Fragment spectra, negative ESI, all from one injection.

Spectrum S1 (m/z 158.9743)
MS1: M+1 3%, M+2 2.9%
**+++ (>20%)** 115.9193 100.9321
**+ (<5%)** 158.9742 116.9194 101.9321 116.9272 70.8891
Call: Reads as inorganic or metal-containing ion. RT 372 s. CE 21.5.

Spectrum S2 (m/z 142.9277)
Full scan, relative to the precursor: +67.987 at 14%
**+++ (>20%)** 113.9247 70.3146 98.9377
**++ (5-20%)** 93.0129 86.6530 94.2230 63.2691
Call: Reads as inorganic or metal-containing ion. A better scan would help confirm this. RT 374 s. CE 21.5.

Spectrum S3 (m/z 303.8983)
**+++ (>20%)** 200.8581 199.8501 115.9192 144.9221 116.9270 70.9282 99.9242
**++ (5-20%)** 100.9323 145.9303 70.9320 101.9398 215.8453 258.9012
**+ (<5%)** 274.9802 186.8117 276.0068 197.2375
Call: Reads as inorganic or metal-containing ion. RT 374 s. CE 21.5.

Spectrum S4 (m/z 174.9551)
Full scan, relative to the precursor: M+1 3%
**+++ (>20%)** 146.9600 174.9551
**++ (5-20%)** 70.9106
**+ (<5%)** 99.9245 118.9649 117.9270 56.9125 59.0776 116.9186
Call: Reads as inorganic or metal-containing ion. RT 375 s. CE 21.5.

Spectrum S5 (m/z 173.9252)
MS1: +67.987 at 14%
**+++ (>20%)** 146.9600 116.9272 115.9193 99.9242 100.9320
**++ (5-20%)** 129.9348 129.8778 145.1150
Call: Reads as inorganic or metal-containing ion. RT 376 s. CE 21.5.

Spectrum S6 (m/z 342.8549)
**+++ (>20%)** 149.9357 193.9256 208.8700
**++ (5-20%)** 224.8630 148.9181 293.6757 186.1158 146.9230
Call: Reads as inorganic or metal-containing ion. RT 376 s. CE 21.5.

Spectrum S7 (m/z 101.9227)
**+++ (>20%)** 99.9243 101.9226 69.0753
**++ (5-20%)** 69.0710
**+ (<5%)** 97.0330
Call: Reads as inorganic or metal-containing ion. A better scan would help confirm this. The spectrum may be mixed. RT 376 s. CE 21.5.

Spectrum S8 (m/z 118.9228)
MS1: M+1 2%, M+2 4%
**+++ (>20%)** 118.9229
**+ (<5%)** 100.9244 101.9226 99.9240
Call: Reads as inorganic or metal-containing ion. RT 376 s. CE 21.5.

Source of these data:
Organism: Solanum lycopersicum
Instrument: Thermo Q Exactive Plus Orbitrap
Method: C30 reversed phase, negative mode
Material: roots
Treatment: hypoxia (48 h waterlogging)
Extract: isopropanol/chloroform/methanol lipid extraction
Strain: Moneymaker
Sample: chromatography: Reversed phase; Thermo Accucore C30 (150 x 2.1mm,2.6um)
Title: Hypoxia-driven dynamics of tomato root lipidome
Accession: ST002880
